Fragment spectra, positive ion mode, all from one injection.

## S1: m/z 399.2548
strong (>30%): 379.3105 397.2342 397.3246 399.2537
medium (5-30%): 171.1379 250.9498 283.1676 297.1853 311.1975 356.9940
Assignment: Tentative composition C25H35O4+. A better scan would help confirm this. Much of the strong signal is not assigned to this ion. Retention 7.6 min.

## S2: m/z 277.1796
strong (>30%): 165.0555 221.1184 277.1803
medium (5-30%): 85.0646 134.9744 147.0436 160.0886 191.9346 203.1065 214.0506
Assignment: Ion formula C17H25O3+; adduct and structure open. A better scan would help confirm this. Retention 7.6 min.
Peaks: 85.0646 C5H9O+ | 147.0436 C9H7O2+ | 160.0886 C11H12O+• | 165.0555 C9H9O3+ | 203.1065 C13H15O2+ (loss of C4H10O) | 221.1184 C13H17O3+ (loss of C4H8) | 277.1803 precursor

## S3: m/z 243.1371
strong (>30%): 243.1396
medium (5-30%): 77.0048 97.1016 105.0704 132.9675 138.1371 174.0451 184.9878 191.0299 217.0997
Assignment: Small ions: 105.0704 C8H9+, 97.1016 C7H13+. Retention 7.6 min.

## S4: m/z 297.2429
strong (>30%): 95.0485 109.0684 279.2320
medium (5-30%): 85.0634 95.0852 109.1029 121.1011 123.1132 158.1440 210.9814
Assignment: Ion formula C18H33O3+; adduct and structure open. Much of the strong signal is not assigned to this ion. Retention 7.6 min.

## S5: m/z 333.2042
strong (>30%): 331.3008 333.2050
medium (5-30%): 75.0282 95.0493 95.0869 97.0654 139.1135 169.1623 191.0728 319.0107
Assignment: Small ions: 97.0654 C6H9O+, 95.0493 C6H7O+. Retention 7.6 min.

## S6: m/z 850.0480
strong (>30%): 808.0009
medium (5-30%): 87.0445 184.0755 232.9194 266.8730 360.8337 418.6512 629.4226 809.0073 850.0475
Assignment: Neutral losses: C3H6 to 808.0009. Small ions: 87.0445 C4H7O2+. Retention 7.7 min.

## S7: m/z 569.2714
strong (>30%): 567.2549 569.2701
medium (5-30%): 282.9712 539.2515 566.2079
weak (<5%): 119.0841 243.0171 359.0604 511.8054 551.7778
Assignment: Unknown. Retention 7.7 min.

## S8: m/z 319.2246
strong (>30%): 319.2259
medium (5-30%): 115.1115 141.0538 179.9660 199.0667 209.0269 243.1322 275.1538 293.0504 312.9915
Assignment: Ion formula C18H32NaO3+; adduct and structure open. Another ion of the same compound would help confirm this. Retention 7.7 min.

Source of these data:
MS platform: maXis 4G
Run type: blank
Data set: Nobel twin study blood plasma
